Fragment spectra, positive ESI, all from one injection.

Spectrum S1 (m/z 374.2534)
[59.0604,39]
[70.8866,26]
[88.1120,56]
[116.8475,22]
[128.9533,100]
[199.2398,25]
Fragments with one fitting formula: 88.1120 C5H14N+, 59.0604 C2H7N2+. Formula: undetermined. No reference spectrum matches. The spectrum may be mixed. RT = 26.4 min Energy setting: 30.

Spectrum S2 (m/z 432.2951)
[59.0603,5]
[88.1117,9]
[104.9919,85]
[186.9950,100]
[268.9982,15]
Fragments with one fitting formula: 88.1117 C5H14N+, 59.0603 C2H7N2+. Formula: undetermined. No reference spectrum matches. The spectrum may be mixed. RT = 26.4 min Energy setting: 30.

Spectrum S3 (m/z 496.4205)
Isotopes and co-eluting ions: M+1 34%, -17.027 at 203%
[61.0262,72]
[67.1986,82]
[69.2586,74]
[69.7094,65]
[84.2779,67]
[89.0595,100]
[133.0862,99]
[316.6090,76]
Ion formula probably C26H58NO7+. Much of the strong signal is not assigned to this ion. RT = 26.3 min Energy setting: 30.

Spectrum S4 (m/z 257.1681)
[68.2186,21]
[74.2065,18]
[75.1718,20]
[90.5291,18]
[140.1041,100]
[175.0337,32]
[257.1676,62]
Ion formula probably C13H25N2OS+. This scan alone may not settle the call. Much of the strong signal is not assigned to this ion. The spectrum may be mixed. RT = 26.4 min Energy setting: 30.

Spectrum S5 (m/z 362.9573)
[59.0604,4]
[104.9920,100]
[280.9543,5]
Reads as salt cluster ion (C2H11O9Na8+). Confidence 0.95. The spectrum may be mixed. RT = 26.4 min Energy setting: 30.

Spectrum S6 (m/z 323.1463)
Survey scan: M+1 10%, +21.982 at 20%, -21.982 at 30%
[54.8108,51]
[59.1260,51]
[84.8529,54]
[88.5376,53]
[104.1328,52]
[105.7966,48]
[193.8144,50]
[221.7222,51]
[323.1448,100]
Ion formula probably C15H24NaO6+. Another ion of the same compound would help confirm this. Much of the strong signal is not assigned to this ion. RT = 26.4 min Energy setting: 30.

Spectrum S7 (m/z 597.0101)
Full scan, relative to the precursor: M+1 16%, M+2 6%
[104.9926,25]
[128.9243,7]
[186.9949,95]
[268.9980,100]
Reads as salt cluster ion (C14H21O14Na8+). Confidence 0.94. RT = 26.4 min Energy setting: 30.

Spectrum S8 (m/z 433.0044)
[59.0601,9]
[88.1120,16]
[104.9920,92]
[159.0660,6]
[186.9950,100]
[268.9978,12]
Reads as salt cluster ion (C10H15O10Na6+). Confidence 0.87. The spectrum may be mixed. RT = 26.3 min Energy setting: 30.

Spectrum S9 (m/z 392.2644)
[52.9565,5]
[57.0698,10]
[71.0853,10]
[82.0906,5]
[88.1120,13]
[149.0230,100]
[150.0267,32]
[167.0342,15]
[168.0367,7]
Fragments with one fitting formula: 88.1120 C5H14N+, 71.0853 C5H11+, 57.0698 C4H9+. Formula: undetermined. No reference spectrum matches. The spectrum may be mixed. RT = 26.4 min Energy setting: 30.

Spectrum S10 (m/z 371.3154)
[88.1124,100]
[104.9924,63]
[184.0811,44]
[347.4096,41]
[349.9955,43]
The ion is C22H43O4+. This scan alone may not settle the call. Much of the strong signal is not assigned to this ion. The spectrum may be mixed. RT = 26.3 min Energy setting: 30.

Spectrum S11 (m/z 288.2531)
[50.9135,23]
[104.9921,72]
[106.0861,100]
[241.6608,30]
[M+H]+ of C16H33NO3; a weak lead is Lauryl diethanolamide, CCCCCCCCCCCC(=O)N(CCO)CCO or something close to it. Much of the strong signal is not assigned to this ion. The spectrum may be mixed. RT = 26.4 min Energy setting: 30.

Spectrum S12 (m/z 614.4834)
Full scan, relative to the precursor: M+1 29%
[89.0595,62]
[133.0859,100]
Ion C31H68NO10+, likely [M+NH4]+ of C31H64O10; structure open. Class: Organooxygen compounds. Confidence 0.72. RT = 26.4 min Energy setting: 30.
Peaks: 89.0595 = C4H9O2+; 133.0859 = C6H13O3+

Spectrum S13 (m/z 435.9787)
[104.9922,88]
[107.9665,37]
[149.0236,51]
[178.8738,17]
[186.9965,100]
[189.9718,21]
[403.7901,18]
Reads as salt cluster ion (C8H12NO11Na6+). Confidence 0.62. The spectrum may be mixed. RT = 26.4 min Energy setting: 30.

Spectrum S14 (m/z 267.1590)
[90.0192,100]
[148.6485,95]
Ion formula probably C15H23O4+. This scan alone may not settle the call. The spectrum may be mixed. RT = 26.4 min Energy setting: 30.

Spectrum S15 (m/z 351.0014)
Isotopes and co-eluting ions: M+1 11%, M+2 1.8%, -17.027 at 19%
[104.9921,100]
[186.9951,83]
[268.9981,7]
Reads as salt cluster ion (C8H12O8Na5+). Confidence 0.97. RT = 26.3 min Energy setting: 30.

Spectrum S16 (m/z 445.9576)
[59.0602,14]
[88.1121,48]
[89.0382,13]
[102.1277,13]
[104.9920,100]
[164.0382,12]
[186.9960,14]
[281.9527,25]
Fragments with one fitting formula: 102.1277 C6H16N+, 89.0382 C7H5+, 88.1121 C5H14N+, 59.0602 C2H7N2+. Formula: undetermined. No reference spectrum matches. The spectrum may be mixed. RT = 26.4 min Energy setting: 30.

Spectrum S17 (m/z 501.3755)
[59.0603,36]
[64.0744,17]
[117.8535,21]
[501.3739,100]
Ion formula probably C26H54NaO7+. Another ion of the same compound would help confirm this. The spectrum may be mixed. RT = 26.3 min Energy setting: 30.

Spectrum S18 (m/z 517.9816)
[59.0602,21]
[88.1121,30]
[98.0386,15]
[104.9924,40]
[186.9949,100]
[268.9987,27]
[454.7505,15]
Reads as salt cluster ion (C10H15NO13Na7+). Confidence 0.55. The spectrum may be mixed. RT = 26.4 min Energy setting: 30.

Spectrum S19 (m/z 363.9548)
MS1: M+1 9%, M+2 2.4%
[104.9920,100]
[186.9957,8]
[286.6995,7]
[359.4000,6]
Reads as salt cluster ion (C6H11NO8PNa3K+). This scan alone may not settle the call. Confidence 0.95. RT = 26.4 min Energy setting: 30.

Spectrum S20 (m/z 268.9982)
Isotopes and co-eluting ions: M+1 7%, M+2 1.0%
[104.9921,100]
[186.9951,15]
Reads as salt cluster ion (C6H9O6Na4+). Confidence 0.97. RT = 26.4 min Energy setting: 30.

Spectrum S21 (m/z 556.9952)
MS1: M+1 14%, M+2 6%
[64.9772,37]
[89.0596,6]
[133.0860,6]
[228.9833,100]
Likely inorganic or metal-containing ion. Confidence 0.80. RT = 26.4 min Energy setting: 30.

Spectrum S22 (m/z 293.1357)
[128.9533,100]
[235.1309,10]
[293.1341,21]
Ion formula probably C14H22NaO5+. Another ion of the same compound would help confirm this. Much of the strong signal is not assigned to this ion. The spectrum may be mixed. RT = 26.4 min Energy setting: 30.

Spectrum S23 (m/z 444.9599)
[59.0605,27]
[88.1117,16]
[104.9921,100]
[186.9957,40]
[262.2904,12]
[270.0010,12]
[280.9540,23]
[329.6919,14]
Fragments with one fitting formula: 88.1117 C5H14N+, 59.0605 C2H7N2+. Formula: undetermined. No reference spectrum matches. The spectrum may be mixed. RT = 26.4 min Energy setting: 30.

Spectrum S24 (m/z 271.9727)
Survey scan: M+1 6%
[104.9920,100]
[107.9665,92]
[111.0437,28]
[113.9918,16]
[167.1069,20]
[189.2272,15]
Reads as salt cluster ion (C4H6NO7Na4+). Confidence 0.95. RT = 26.4 min Energy setting: 30.

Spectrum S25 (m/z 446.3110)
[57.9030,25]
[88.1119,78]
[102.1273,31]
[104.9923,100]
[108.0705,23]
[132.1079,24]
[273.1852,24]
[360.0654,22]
Fragments with one fitting formula: 102.1273 C6H16N+, 88.1119 C5H14N+. Formula: undetermined. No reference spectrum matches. The spectrum may be mixed. RT = 26.3 min Energy setting: 30.

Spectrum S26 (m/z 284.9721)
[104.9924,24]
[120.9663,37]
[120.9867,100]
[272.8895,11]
Likely inorganic or metal-containing ion. Confidence 0.80. The spectrum may be mixed. RT = 26.4 min Energy setting: 30.

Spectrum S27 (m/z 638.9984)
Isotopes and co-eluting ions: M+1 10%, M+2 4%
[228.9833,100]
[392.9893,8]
Likely inorganic or metal-containing ion. Confidence 0.65. RT = 26.4 min Energy setting: 30.

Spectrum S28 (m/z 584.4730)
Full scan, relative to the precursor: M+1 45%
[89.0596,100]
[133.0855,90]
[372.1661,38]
Ion C30H66NO9+, likely [M+NH4]+ of C30H62O9; structure open. Confidence 0.82. RT = 26.3 min Energy setting: 30.
Peaks: 89.0596 = C4H9O2+; 133.0855 = C6H13O3+
Possible structures for C30H62O9 [M+NH4]+ (probability): CCCCCCCCCCCCCCOCCOCCOCCOCCOCCOCCOCCOCCO (0.44); CCCCCCCCOCCOCCOCCOCCOCCOCCOCCOCCOCCCCCC (0.05); CCCCCCCOCCOCCOCCOCCOCCOCCOCCOCCOCCCCCCC (0.04); not listed (0.47)

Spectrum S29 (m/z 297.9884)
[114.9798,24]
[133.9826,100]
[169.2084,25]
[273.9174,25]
Likely inorganic or metal-containing ion. Confidence 0.65. The spectrum may be mixed. RT = 26.4 min Energy setting: 30.

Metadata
Organism or sample type: Caenorhabditis elegans
Acquired on: Thermo Orbitrap ID-X Tribrid
Material: whole worms (day 1 adults)
Time: day 1 adult
Method: positive mode lipidomics, C18
Genotype: wild type
Medium: NGM plates with OP50, 51 mM NaCl
This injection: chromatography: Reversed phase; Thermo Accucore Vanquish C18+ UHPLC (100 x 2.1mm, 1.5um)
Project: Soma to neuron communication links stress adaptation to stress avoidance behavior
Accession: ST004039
